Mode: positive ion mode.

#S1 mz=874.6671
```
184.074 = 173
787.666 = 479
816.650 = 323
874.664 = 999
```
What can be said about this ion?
Tentative composition C52H93NO7P+. Observed at 457 s.

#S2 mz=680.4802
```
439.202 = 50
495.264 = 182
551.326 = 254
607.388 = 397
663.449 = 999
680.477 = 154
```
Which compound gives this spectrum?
[M+NH4]+ of C42H63O4P, probably Tris(2,4-di-tert-butylphenyl)phosphate, CC(C)(C)c1ccc(OP(=O)(Oc2ccc(C(C)(C)C)cc2C(C)(C)C)Oc2ccc(C(C)(C)C)cc2C(C)(C)C)c(C(C)(C)C)c1. Likely class: Organic phosphoric acids and derivatives. Observed at 453 s.
Structure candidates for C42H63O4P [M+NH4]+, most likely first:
- Tris(2,4-di-tert-butylphenyl)phosphate, CC(C)(C)c1ccc(OP(=O)(Oc2ccc(C(C)(C)C)cc2C(C)(C)C)Oc2ccc(C(C)(C)C)cc2C(C)(C)C)c(C(C)(C)C)c1, p=0.73
- tris(3,5-ditert-butylphenyl) phosphate, CC(C)(C)c1cc(OP(=O)(Oc2cc(C(C)(C)C)cc(C(C)(C)C)c2)Oc2cc(C(C)(C)C)cc(C(C)(C)C)c2)cc(C(C)(C)C)c1, p=0.04
- other, p=0.23
Fragment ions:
- m/z 439.202 C26H32O4P+
- m/z 495.264 C30H40O4P+ loss of C12H27N
- m/z 551.326 C34H48O4P+ loss of C8H19N
- m/z 607.388 C38H56O4P+ loss of C4H11N
- m/z 663.449 C42H64O4P+ loss of NH3
- m/z 680.477 C42H67NO4P+ (precursor)

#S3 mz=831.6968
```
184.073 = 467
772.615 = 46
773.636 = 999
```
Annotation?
Tentative composition C47H96N2O7P+. A better scan would help confirm this. Observed at 447 s.

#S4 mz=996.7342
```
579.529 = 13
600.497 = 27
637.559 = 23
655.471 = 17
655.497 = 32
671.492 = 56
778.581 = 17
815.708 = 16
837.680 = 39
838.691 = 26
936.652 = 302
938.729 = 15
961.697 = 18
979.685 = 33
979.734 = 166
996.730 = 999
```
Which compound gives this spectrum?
Probably Hex2Cer 42:1;O2, C54H103NO13, as [M+Na]+. Another ion of the same compound would help confirm this. Observed at 488 s.
Fragment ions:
- m/z 579.529 C35H72NaO4+
- m/z 600.497 C36H67NNaO4+
- m/z 655.497 C34H71O11+
- m/z 671.492 C34H71O12+
- m/z 778.581 C43H81NNaO9+
- m/z 979.734 C54H102NNaO12+•
- m/z 996.730 C54H103NNaO13+ (precursor)

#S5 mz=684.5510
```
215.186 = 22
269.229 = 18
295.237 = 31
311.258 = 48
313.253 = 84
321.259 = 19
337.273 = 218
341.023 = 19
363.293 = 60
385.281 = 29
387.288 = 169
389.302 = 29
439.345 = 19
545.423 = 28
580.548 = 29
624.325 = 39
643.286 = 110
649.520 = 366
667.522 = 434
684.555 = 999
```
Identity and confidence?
Ion formula C43H74NO5+; adduct and structure open. Likely class: Glycerolipids. Observed at 438 s.
Fragment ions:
- m/z 311.258 C19H35O3+
- m/z 313.253 C22H33O+
- m/z 321.259 C24H33+
- m/z 337.273 C21H37O3+
- m/z 363.293 C26H37N+•
- m/z 387.288 C25H39O3+
- m/z 545.423 C34H57O5+ loss of C9H17N
- m/z 580.548 C40H70NO+ loss of C3H4O4
- m/z 649.520 C43H69O4+ loss of H2O + NH3
- m/z 684.555 C43H74NO5+ (precursor)

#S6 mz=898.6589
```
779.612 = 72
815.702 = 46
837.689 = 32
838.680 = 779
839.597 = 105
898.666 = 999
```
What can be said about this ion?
Ion C52H94NNaO7P+, likely [M+Na]+ of C52H94NO7P; structure open. A better scan would help confirm this. Observed at 487 s.
Fragment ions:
- m/z 839.597 C49H85NaO7P+ loss of C3H9N
- m/z 898.666 C52H94NNaO7P+ (precursor)

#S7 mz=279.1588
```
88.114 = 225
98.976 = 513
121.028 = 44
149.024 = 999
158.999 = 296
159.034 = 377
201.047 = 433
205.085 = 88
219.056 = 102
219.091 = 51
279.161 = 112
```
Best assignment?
Probably not a sample metabolite as such: calcium adduct ion, CaC10H27N2O4+. Observed at 450 s.

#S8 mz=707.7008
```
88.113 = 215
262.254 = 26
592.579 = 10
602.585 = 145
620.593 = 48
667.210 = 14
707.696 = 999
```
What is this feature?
Low-mass fragments fit 88.113 C5H14N+. Candidate ion formulas, none certain: C45H91N2O3+, score 0.15. Observed at 482 s.

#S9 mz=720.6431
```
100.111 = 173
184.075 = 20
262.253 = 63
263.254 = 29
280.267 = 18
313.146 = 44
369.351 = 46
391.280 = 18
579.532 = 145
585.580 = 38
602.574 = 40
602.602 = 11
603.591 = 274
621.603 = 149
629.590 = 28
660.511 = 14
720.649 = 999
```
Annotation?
Tentative composition C45H86NO5+. Observed at 485 s.
Structure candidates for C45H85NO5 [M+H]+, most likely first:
- CCCCCCCCC=CCCCCCCCC(=O)OCC(COCCN(CC)CC)OC(=O)CCCCCCCC=CCCCCCCCC, p=0.25
- other, p=0.75
Fragment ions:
- m/z 100.111 C6H14N+
- m/z 184.075 C12H10NO+
- m/z 262.253 C18H32N+
- m/z 369.351 C27H45+
- m/z 579.532 C37H71O4+ loss of C8H15NO
- m/z 585.580 C37H77O4+ loss of C8H9NO
- m/z 602.574 C36H76NO5+ loss of C9H10
- m/z 720.649 C45H86NO5+ (precursor)

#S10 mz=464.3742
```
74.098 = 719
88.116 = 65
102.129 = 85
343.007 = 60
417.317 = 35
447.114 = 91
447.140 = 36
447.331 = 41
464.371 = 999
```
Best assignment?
Tentative composition C28H50NO4+. A better scan would help confirm this. Observed at 483 s.

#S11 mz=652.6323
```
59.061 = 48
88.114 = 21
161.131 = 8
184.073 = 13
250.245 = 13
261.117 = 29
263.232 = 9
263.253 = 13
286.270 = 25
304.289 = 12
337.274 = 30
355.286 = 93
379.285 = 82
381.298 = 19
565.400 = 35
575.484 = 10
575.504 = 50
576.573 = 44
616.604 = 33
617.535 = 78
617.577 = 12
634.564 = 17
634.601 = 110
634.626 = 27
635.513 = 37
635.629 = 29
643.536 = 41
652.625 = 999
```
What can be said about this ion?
Losses from the precursor: H2O to 634.626. Low-mass fragments fit 59.061 C2H7N2+. Observed at 481 s.

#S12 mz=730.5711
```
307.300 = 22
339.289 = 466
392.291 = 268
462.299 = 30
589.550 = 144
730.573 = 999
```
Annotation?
A weak lead: PE O-36:2, C41H80NO7P, [M+H]+. Observed at 458 s.
Fragment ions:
- m/z 307.300 C21H39O+
- m/z 339.289 C21H39O3+
- m/z 392.291 C20H43NO4P+
- m/z 462.299 C23H45NO6P+
- m/z 730.573 C41H81NO7P+ (precursor)

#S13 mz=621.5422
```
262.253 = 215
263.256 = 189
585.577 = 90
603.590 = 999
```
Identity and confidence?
Tentative composition C39H73O5+. Much of the strong signal is not assigned to this ion. Observed at 484 s.

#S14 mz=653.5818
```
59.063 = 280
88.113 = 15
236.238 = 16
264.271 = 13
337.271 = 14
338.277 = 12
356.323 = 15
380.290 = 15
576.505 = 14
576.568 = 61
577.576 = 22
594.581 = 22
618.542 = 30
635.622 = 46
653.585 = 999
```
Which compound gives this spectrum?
Tentative composition C39H77N2O5+. Another ion of the same compound would help confirm this. Observed at 479 s.

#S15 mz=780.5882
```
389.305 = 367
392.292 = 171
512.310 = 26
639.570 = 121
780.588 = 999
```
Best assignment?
A weak lead: PE O-40:5, C45H82NO7P, [M+H]+. Observed at 455 s.
Fragment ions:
- m/z 389.305 C25H41O3+
- m/z 392.292 C20H43NO4P+
- m/z 512.310 C27H47NO6P+
- m/z 639.570 C43H75O3+ loss of C2H8NO4P
- m/z 780.588 C45H83NO7P+ (precursor)

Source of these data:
Organism or sample type: Homo sapiens
This injection: clinical group: scleroderma, high risk, borderline pulmonary pressures; method: reversed-phase LC-MS, positive mode, QTOF; material: plasma; treatment: rest
Project: Metabolomics Workbench ST000763 - GNPS - Untargeted metabolomics and lipidomics of scleroderma PAH discovery cohort
